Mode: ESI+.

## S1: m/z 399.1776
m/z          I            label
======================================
81.0699      5            C6H9+
83.0856      20           C6H11+
95.0854      5            C7H11+
98.9844      13
101.0962     29           C6H13O+
105.0702     4            C8H9+
107.0857     8            C8H11+
109.0647     4            C7H9O+
109.1009     7            C8H13+
113.0597     4
119.0855     5            C9H11+
121.1012     6            C9H13+
125.0000     6
131.0854     5            C10H11+
133.1010     4            C10H13+
135.1169     4
143.0104     11           C7H4NaO2+
145.1013     4            C11H13+
157.1011     4
171.1166     5            C13H15+
183.1166     4            C14H15+
185.1324     5            C14H17+
189.1273     4            C13H17O+
199.0730     71           C11H12NaO2+
209.1332     5            C16H17+
257.1552     4
279.1717     4
296.2953     6
299.1617     34           C17H24NaO3+
339.1988     5
353.2497     4
357.1465     16
358.1499     100
367.1898     4
381.2431     5
381.3124     4
-> Ion formula probably C21H28NaO6+. This scan alone may not settle the call. Retention time: 10.6 min.

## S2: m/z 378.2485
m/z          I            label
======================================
81.0700      23           C6H9+
83.0492      8            C5H7O+
85.0649      5            C5H9O+
93.0698      7            C7H9+
95.0492      10           C6H7O+
95.0854      17           C7H11+
97.0648      9            C6H9O+
101.0596     6            C5H9O2+
109.1014     6            C8H13+
111.0440     70           C6H7O2+
113.0597     14           C6H9O2+
115.0754     44           C6H11O2+
119.0857     5            C9H11+
127.0754     32           C7H11O2+
129.0182     100          C5H5O4+
129.0546     38           C6H9O3+
133.1008     5            C10H13+
135.1168     14           C10H15+
137.1323     8            C10H17+
143.0703     60           C7H11O3+
145.0858     7            C7H13O3+
153.1276     14           C10H17O+
157.0135     8            C6H5O5+
161.0808     86           C7H13O4+
175.0965     15           C8H15O4+
185.0809     75           C9H13O4+
185.1536     5            C11H21O2+
201.1634     10           C15H21+
247.1698     8            C16H23O2+
251.2009     5            C16H27O2+
259.1536     14           C13H23O5+
265.1797     18           C16H25O3+
297.2060     80           C17H29O4+ (CH7NO3 lost)
314.2325     6            C17H32NO4+ (CH2O2 + H2O lost)
315.2166     22           C17H31O5+ (CH5NO2 lost)
329.2336     15
-> Tentatively Tributyl citrate, CCCCOC(=O)CC(O)(CC(=O)OCCCC)C(=O)OCCCC (C18H32O7, [M+NH4]+). Retention time: 10.6 min.
Ranked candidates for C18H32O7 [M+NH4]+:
Tributyl citrate, CCCCOC(=O)CC(O)(CC(=O)OCCCC)C(=O)OCCCC 57%
tris(2-methylpropyl) 2-hydroxypropane-1,2,3-tricarboxylate, CC(C)COC(=O)CC(O)(CC(=O)OCC(C)C)C(=O)OCC(C)C 10%
CCCCOC(=O)CC(O)(CC(=O)OCC(C)C)C(=O)OCC(C)C 4%
other 29%

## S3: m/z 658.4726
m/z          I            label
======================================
89.0598      13           C4H9O2+
117.0912     11           C6H13O2+
133.0859     9            C6H13O3+
161.0957     6            C11H13O+
227.2007     100          C14H27O2+
283.7957     5
288.0845     5
-> [M+NH4]+ of C32H64O12; probably CCCCCCCCCCCC(=O)OCCOCCOCCOCCOCCOCCOCCOCCOCCOCCO or a near isomer. Retention time: 10.6 min.
Ranked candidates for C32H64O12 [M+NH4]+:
CCCCCCCCCCCC(=O)OCCOCCOCCOCCOCCOCCOCCOCCOCCOCCO 74%
other 26%

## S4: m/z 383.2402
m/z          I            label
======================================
81.0699      11           C6H9+
95.0856      13           C7H11+
97.1017      7            C7H13+
105.0703     8            C8H9+
107.0854     15           C8H11+
109.0649     11           C7H9O+
109.1016     15           C8H13+
119.0854     11           C9H11+
121.1011     10           C9H13+
123.0803     12           C8H11O+
123.1170     9            C9H15+
133.1019     8            C10H13+
135.1170     7            C10H15+
137.0955     9            C9H13O+
143.0853     6            C11H11+
145.1011     11           C11H13+
157.1010     8            C12H13+
159.0800     7            C11H11O+
159.1171     11           C12H15+
161.0958     7            C11H13O+
173.1334     10           C13H17+
215.0719     12
237.1296     7
241.1601     6
267.1204     9            C12H20NaO5+
287.2375     6
305.1880     7
323.1651     7
323.2006     10
327.1419     13
333.1866     8
347.2197     74
351.1967     15
365.2129     9
368.1776     10
383.2410     100          C19H36NaO6+ (precursor)
-> Likely formula C19H36O6 ([M+Na]+, ion C19H36NaO6+). This ion alone may not settle the call. Retention time: 10.6 min.

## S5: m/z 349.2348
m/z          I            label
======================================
81.0700      1            C6H9+
83.0856      1            C6H11+
85.1012      13           C6H13+
89.0597      11
93.0699      1            C7H9+
95.0855      1            C7H11+
99.1166      1            C7H15+
107.0701     1            C4H11O3+
107.0856     1            C8H11+
109.1012     1            C8H13+
111.1169     1            C8H15+
119.0856     1            C9H11+
121.1012     1            C9H13+
123.0805     1            C8H11O+
133.0860     4
133.1010     1            C10H13+
135.1166     1            C10H15+
141.1635     1            C10H21+
147.1167     1            C11H15+
149.0962     1            C10H13O+
151.0965     8            C6H15O4+
159.1172     1            C12H15+
173.0957     1            C12H13O+
173.1325     1            C13H17+
189.1271     1            C13H17O+
195.1227     1
203.1434     1
209.1385     2
247.1315     1
257.1536     1
271.2046     1            C19H27O+ (H7NaO3 lost)
289.1203     1
289.2146     1            C17H30NaO2+ (C2H4O2 lost)
307.1350     1
317.2116     1
349.2351     100          C19H34NaO4+ (precursor)
-> Ion formula probably C19H34NaO4+. Retention time: 10.6 min.

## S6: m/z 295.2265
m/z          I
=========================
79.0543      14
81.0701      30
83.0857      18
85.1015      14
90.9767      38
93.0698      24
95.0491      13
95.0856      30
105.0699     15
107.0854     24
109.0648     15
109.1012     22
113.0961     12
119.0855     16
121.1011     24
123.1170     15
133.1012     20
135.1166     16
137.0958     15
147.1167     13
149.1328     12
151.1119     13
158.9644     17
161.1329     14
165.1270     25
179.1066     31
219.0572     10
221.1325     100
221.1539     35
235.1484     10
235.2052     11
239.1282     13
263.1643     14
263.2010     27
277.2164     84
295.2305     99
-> Mass differences fit H2O to 277.2164, CH4O to 263.2010, C2H4O2 to 235.2052. Low-mass fragments fit 165.1270 C11H17O+, 161.1329 C12H17+, 151.1119 C10H15O+, 149.1328 C11H17+, 147.1167 C11H15+, 137.0958 C9H13O+, 135.1166 C10H15+, 133.1012 C10H13+, 123.1170 C9H15+, 121.1011 C9H13+, 119.0855 C9H11+, 113.0961 C7H13O+, 109.1012 C8H13+, 109.0648 C7H9O+, 107.0854 C8H11+, 105.0699 C8H9+, 95.0856 C7H11+, 95.0491 C6H7O+, 93.0698 C7H9+, 85.1015 C6H13+, 83.0857 C6H11+, 81.0701 C6H9+, 79.0543 C6H7+. Retention time: 10.6 min.

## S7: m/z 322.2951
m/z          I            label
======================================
85.1013      40           C6H13+
89.0597      100
99.1169      4            C7H15+
107.0703     33           C4H11O3+
133.0859     20
151.0965     54           C6H15O4+
165.1122     17           C7H17O4+
305.2688     15           C17H37O4+ (NH3 lost)
-> [M+NH4]+ of C17H36O4; a weak lead is 2-[2-(2-undecoxyethoxy)ethoxy]ethanol, CCCCCCCCCCCOCCOCCOCCO or something close to it. Retention time: 10.7 min.
Ranked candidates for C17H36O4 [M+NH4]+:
2-[2-(2-undecoxyethoxy)ethoxy]ethanol, CCCCCCCCCCCOCCOCCOCCO 69%
2-[2-[2-(9-methyldecoxy)ethoxy]ethoxy]ethanol, CC(C)CCCCCCCCOCCOCCOCCO 7%
other 24%

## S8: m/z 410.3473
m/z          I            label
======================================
81.0701      6            C6H9+
83.0858      5            C6H11+
85.1012      20           C6H13+
89.0598      100
93.0700      3
95.0855      4
98.0962      4
101.0965     4
109.1011     4
117.0909     4            C6H13O2+
119.0859     4
133.0859     58
137.1326     4
149.0964     3
151.0964     5            C6H15O4+
155.1790     4            C11H23+
165.0894     3
177.1120     13
195.1225     6            C8H19O5+
239.1493     31           C10H23O6+
243.2325     5
369.2035     14
393.3206     25           C21H45O6+ (NH3 lost)
-> [M+NH4]+ of C21H44O6; a weak lead is 2-[2-[2-[2-(2-undecoxyethoxy)ethoxy]ethoxy]ethoxy]ethanol, CCCCCCCCCCCOCCOCCOCCOCCOCCO or something close to it. Retention time: 10.7 min.
Ranked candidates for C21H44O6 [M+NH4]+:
2-[2-[2-[2-(2-undecoxyethoxy)ethoxy]ethoxy]ethoxy]ethanol, CCCCCCCCCCCOCCOCCOCCOCCOCCO 64%
CC(C)CCCCCCCCOCCOCCOCCOCCOCCO 5%
other 31%

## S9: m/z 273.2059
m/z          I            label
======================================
79.0543      5            C6H7+
81.0701      29           C6H9+
83.0857      24           C6H11+
85.0648      4            C5H9O+
93.0698      13           C7H9+
95.0856      28           C7H11+
97.0648      13           C6H9O+
97.1011      18           C7H13+
107.0855     28           C8H11+
109.1012     9            C8H13+
111.0440     14           C6H7O2+
111.0803     10           C7H11O+
115.0754     13           C6H11O2+
121.1012     20           C9H13+
123.1169     6            C9H15+
125.0962     8            C8H13O+
129.0547     7            C6H9O3+
131.0856     10           C10H11+
135.1168     10           C10H15+
139.1119     5            C9H15O+
143.0703     8            C7H11O3+
145.1011     4            C11H13+
147.1165     5            C11H15+
149.1324     10           C11H17+
161.0809     12           C7H13O4+
163.1481     68           C12H19+
171.1169     5            C13H15+
173.1327     39           C13H17+
181.1586     44           C12H21O+ (C3H8O3 lost)
191.1429     12           C13H19O+ (C2H10O3 lost)
205.1954     5
209.1538     6            C13H21O2+ (C2H8O2 lost)
213.1849     8            C13H25O2+ (C2H4O2 lost)
223.2061     4
255.1737     6
259.1904     100          C14H27O4+ (CH2 lost)
-> Likely formula C15H28O4 ([M+H]+, ion C15H29O4+). Retention time: 10.7 min.
Ranked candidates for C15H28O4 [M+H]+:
Dimethyl brassylate, COC(=O)CCCCCCCCCCCC(=O)OC 15%
other 85%

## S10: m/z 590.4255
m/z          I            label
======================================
75.0634      3
85.1012      23           C6H13+
87.0441      14           C4H7O2+
89.0598      100
91.0544      3
93.0701      6            C7H9+
106.1112     3
107.0853     3
121.0649     28           C8H9O+
123.0806     6            C8H11O+
123.1166     6            C9H15+
133.0858     74
135.0806     7            C9H11O+
147.0807     11           C10H11O+
147.1169     4
149.0962     16           C10H13O+
163.1115     8            C11H15O+
165.0911     14           C10H13O2+
167.1068     7            C10H15O2+
177.1129     19
177.1262     5
188.2239     4
191.1061     5            C12H15O2+
209.1175     10           C12H17O3+
235.1337     5            C14H19O3+
247.2062     23           C17H27O+
258.8907     4
291.2319     37           C19H31O2+
299.1899     5
317.2464     5            C21H33O2+
335.2575     6
447.2588     7            C22H39O9+
573.4031     7
590.4253     6            C31H60NO9+ (precursor)
-> [M+NH4]+ of C31H56O9; a weak lead is CCCCCCCCCc1ccc(OCCOCCOCCOCCOCCOCCOCCOCCO)cc1 or something close to it. Likely class: Phenol ethers. Retention time: 10.7 min.
Ranked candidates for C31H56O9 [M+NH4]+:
CCCCCCCCCc1ccc(OCCOCCOCCOCCOCCOCCOCCOCCO)cc1 30%
CCCCCCC(C)(C)c1ccc(OCCOCCOCCOCCOCCOCCOCCOCCO)cc1 20%
other 50%

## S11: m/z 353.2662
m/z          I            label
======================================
80.9479      5
81.0701      9            C6H9+
83.0858      3            C6H11+
85.0650      2            C5H9O+
90.9765      4
93.0698      4            C7H9+
95.0855      12           C7H11+
97.1014      3            C7H13+
99.0436      2            C5H7O2+
105.0696     2            C8H9+
107.0853     11           C8H11+
109.1013     9            C8H13+
111.1167     2            C8H15+
119.0853     5            C9H11+
121.1011     6            C9H13+
123.0798     4            C8H11O+
123.1169     5            C9H15+
133.1012     4            C10H13+
135.1166     5            C10H15+
137.1326     3            C10H17+
145.1011     2            C11H13+
149.0963     3            C10H13O+
149.1322     4            C11H17+
159.1168     4            C12H15+
161.1322     2            C12H17+
171.1170     3
173.1317     3            C13H17+
175.1120     2
261.1858     3
293.1875     3
295.3187     6
303.2315     4
317.2086     4
321.1492     3
335.2027     2
353.2658     100          C19H38NaO4+ (precursor)
-> Ion formula probably C19H38NaO4+. This scan alone may not settle the call. Retention time: 10.7 min.

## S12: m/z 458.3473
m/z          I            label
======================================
85.1013      24           C6H13+
87.0440      4            C4H7O2+
89.0597      86
91.0541      3
93.0700      10           C7H9+
121.0648     76           C8H9O+
133.0859     67
135.0801     3
147.0806     11           C10H11O+
163.1117     3
165.0910     53           C10H13O2+
177.1122     11
209.1172     24           C12H17O3+
227.1273     8            C12H19O4+
247.2056     20           C17H27O+
271.1536     5            C14H23O5+
291.2318     21
315.1803     100          C16H27O6+
441.3208     23           C25H45O6+ (NH3 lost)
-> [M+NH4]+ of C25H44O6; a weak lead is CCCCCCCCCc1ccc(OCCOCCOCCOCCOCCO)cc1 or something close to it. Likely class: Benzene and substituted derivatives. Retention time: 10.7 min.
Ranked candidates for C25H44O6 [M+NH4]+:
CCCCCCC(C)(C)c1ccc(OCCOCCOCCOCCOCCO)cc1 28%
CCCCCCCCCc1ccc(OCCOCCOCCOCCOCCO)cc1 14%
other 58%

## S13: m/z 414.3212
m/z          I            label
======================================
85.1013      22           C6H13+
89.0597      56
93.0699      9            C7H9+
95.0490      3
121.0648     76           C8H9O+
133.0859     28
147.0805     7            C10H11O+
165.0910     50           C10H13O2+
177.1121     6
183.1012     5            C10H15O3+
209.1172     15           C12H17O3+
247.2053     5
271.1540     100          C14H23O5+
291.2325     5
397.2940     8            C23H41O5+ (NH3 lost)
-> Likely formula C23H40O5 ([M+NH4]+, ion C23H44NO5+). Retention time: 10.7 min.
Ranked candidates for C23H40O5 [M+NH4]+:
CCCCCCC(C)(C)c1ccc(OCCOCCOCCOCCO)cc1 30%
other 70%

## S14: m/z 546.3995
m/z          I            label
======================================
81.0702      7            C6H9+
85.1014      21           C6H13+
87.0439      10           C4H7O2+
89.0598      100
91.0543      6            C7H7+
91.8653      6
95.0855      6            C7H11+
97.0647      5            C6H9O+
107.0856     10           C8H11+
109.1013     8            C8H13+
119.0859     11           C9H11+
121.0647     47           C8H9O+
123.0806     6            C8H11O+
133.0860     77
135.0803     11           C9H11O+
135.1165     5            C10H15+
145.1010     7            C11H13+
147.0807     21           C10H11O+
149.0963     19           C10H13O+
161.9224     5
163.1115     7            C11H15O+
165.0910     26           C10H13O2+
177.1136     23
187.0390     5            C11H7O3+
193.1230     6            C12H17O2+
195.1188     6
209.1175     13           C12H17O3+
247.2052     17           C17H27O+
263.8928     6
291.2328     27           C19H31O2+
295.9588     5
387.7261     6
403.2330     18           C20H35O8+
529.3737     15           C29H53O8+ (NH3 lost)
-> [M+NH4]+ of C29H52O8; a weak lead is CCCCCCCCCc1ccc(OCCOCCOCCOCCOCCOCCOCCO)cc1 or something close to it. Retention time: 10.7 min.
Ranked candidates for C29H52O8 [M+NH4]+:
CCCCCCCCCc1ccc(OCCOCCOCCOCCOCCOCCOCCO)cc1 21%
CCCCCCC(C)(C)c1ccc(OCCOCCOCCOCCOCCOCCOCCO)cc1 18%
other 61%

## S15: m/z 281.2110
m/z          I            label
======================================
79.0544      20           C6H7+
81.0701      49           C6H9+
83.0856      17           C6H11+
91.0543      16           C7H7+
93.0700      50           C7H9+
95.0856      56           C7H11+
97.0649      24           C6H9O+
105.0699     43           C8H9+
107.0856     44           C8H11+
109.0648     20           C7H9O+
109.1012     38           C8H13+
119.0856     48           C9H11+
121.1013     36           C9H13+
123.0807     16           C8H11O+
123.1170     27           C9H15+
133.1012     50           C10H13+
135.0807     15           C9H11O+
135.1168     27           C10H15+
137.0962     14           C9H13O+
139.0753     24           C8H11O2+
147.0806     36           C10H11O+
147.1169     37           C11H15+
149.0959     15           C10H13O+
149.1328     17           C11H17+
161.0962     38
161.1324     20           C12H17+
171.1173     16
189.1639     54           C14H21+ (C3H8O3 lost)
203.1794     19           C15H23+ (C2H6O3 lost)
207.1749     21           C14H23O+ (C3H6O2 lost)
213.1641     22           C16H21+ (CH8O3 lost)
221.1902     30           C15H25O+ (C2H4O2 lost)
231.1744     43           C16H23O+ (CH6O2 lost)
249.1284     35
249.1850     100          C16H25O2+ (CH4O lost)
281.2121     41           C17H29O3+ (precursor)
-> A weak lead: FA 16:3;O methyl ester, C17H28O3, [M+H]+. Retention time: 10.8 min.

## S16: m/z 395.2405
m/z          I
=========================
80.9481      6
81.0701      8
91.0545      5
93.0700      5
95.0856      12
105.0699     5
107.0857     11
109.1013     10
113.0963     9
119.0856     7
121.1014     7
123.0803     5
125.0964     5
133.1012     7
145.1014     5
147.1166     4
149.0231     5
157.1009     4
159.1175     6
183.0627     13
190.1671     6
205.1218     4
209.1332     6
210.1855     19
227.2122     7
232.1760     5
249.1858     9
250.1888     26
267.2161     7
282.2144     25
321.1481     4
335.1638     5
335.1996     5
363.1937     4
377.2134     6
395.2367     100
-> Low-mass fragments fit 157.1009 C12H13+, 147.1166 C11H15+, 145.1014 C11H13+, 133.1012 C10H13+, 125.0964 C8H13O+, 123.0803 C8H11O+, 121.1014 C9H13+, 119.0856 C9H11+, 113.0963 C7H13O+, 109.1013 C8H13+, 107.0857 C8H11+, 105.0699 C8H9+, 95.0856 C7H11+, 93.0700 C7H9+, 91.0545 C7H7+, 81.0701 C6H9+. Often a marker: 91.0545 (benzyl or tropylium); isomers are possible. Retention time: 10.8 min.

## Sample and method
Source given for the study: environmental samples
Instrument: Q Exactive
Extract: solid phase extraction (PPL), methanol
Material: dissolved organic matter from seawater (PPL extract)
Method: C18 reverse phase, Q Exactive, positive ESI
Data set: Lab ETNP 2017 and 2018
